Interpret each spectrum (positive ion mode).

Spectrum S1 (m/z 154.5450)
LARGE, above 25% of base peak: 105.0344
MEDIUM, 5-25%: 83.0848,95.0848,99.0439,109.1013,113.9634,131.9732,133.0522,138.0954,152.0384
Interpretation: No annotation. It comes off at 3.2 min.

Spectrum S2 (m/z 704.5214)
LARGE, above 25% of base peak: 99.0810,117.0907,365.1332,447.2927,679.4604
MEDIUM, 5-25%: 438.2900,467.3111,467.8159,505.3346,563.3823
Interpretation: Ion formula probably C38H75NO8P+. It comes off at 10.7 min.

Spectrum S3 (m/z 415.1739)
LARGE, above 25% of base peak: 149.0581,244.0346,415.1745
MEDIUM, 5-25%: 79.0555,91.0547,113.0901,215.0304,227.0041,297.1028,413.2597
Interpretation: Small ions: 91.0547 C7H7+. Possible markers: 91.0547 (benzyl or tropylium). It comes off at 3.9 min.

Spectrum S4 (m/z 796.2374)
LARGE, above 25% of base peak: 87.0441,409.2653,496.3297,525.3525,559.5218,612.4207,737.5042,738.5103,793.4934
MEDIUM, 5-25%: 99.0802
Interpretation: Small ions: 87.0441 C4H7O2+. It comes off at 10.5 min.

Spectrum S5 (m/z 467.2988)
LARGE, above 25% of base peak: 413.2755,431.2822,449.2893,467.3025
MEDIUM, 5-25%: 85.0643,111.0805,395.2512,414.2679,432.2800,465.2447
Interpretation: Ion formula probably C26H43O7+. It comes off at 3.7 min.

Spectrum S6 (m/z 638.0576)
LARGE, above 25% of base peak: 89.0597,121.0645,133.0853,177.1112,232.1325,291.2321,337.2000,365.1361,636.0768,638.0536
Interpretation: Small ions: 89.0597 C4H9O2+. Possible markers: 89.0597 (polyethylene glycol unit). It comes off at 6.1 min.

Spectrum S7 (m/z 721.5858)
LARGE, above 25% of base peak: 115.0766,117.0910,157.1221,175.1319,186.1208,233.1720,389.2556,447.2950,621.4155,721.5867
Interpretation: Small ions: 117.0910 C6H13O2+. It comes off at 8.3 min.

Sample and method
Source: Homo sapiens
MS platform: maXis
Material: feces
Title: Danone fermentation study
